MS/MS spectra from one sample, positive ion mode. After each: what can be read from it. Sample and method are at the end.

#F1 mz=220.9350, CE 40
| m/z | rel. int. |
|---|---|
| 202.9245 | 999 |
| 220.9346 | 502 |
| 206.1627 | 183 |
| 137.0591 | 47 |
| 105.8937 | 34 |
Likely inorganic or metal-containing ion. Confidence 0.65. Eluted at 941 s.

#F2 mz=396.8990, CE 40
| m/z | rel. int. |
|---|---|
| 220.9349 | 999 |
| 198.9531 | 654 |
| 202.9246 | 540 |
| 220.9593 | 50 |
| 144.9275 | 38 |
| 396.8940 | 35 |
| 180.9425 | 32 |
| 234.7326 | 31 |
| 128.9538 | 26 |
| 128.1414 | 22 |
Likely inorganic or metal-containing ion. Confidence 0.80. Eluted at 952 s.

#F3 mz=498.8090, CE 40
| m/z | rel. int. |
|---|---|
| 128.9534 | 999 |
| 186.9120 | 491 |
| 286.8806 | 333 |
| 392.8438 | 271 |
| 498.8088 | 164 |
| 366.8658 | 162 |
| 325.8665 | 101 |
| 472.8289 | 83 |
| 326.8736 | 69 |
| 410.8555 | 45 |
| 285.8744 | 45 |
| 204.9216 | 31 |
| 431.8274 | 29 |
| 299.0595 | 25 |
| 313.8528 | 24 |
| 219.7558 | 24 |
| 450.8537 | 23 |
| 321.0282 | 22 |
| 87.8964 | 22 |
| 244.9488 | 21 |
Likely inorganic or metal-containing ion. Confidence 0.65. Eluted at 953 s.

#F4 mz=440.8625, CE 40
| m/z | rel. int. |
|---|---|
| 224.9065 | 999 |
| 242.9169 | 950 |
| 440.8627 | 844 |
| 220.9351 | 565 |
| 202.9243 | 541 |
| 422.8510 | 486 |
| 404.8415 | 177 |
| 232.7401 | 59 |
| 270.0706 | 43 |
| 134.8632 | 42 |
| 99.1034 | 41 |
Likely inorganic or metal-containing ion. Confidence 0.80. Eluted at 946 s.

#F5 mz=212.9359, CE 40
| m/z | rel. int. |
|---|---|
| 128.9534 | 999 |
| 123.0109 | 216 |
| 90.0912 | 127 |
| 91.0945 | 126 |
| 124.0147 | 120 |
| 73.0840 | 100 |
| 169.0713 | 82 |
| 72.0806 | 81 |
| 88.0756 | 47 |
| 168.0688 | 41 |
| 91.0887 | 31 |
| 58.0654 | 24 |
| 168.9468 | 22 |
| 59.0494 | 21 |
No confident formula. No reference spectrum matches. The spectrum may be mixed. Eluted at 954 s.

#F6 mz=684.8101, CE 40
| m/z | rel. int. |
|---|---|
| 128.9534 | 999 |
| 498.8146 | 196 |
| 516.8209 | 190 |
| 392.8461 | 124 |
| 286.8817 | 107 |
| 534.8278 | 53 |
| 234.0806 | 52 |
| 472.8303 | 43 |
Likely inorganic or metal-containing ion. Confidence 0.65. Eluted at 953 s.

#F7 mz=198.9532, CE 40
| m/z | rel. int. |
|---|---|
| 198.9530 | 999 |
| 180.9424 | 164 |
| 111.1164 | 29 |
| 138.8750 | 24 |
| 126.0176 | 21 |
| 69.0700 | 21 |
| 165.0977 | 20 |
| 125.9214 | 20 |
CH6NaO6P2+; most likely CH6O6P2 as [M+Na]+. No structure assigned. Likely class: Organic phosphonic acids and derivatives. Confidence 0.74. Eluted at 944 s.
Assigned peaks: m/z 198.9530 CH6NaO6P2+ (precursor); m/z 180.9424 CH4NaO5P2+ (H2O lost)
Candidates for CH6O6P2 [M+Na]+, with the chance of each: Medronic acid, O=P(O)(O)CP(=O)(O)O 0.49; none of these 0.51

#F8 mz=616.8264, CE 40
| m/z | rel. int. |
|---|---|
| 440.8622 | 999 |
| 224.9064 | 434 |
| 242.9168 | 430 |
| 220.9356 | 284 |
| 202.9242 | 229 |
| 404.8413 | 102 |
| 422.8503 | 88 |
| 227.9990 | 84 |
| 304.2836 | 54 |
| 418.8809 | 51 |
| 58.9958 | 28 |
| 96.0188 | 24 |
Likely inorganic or metal-containing ion. Confidence 0.80. Eluted at 945 s.

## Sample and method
Instrument: Thermo Q Exactive HF-X Orbitrap
Run type: pooled QC
Method: data-dependent MS/MS, positive mode
Run details: chromatography: HILIC; SeQuant ZIC- pHILIC (150 x 2.1mm,5um); material: Brain
Data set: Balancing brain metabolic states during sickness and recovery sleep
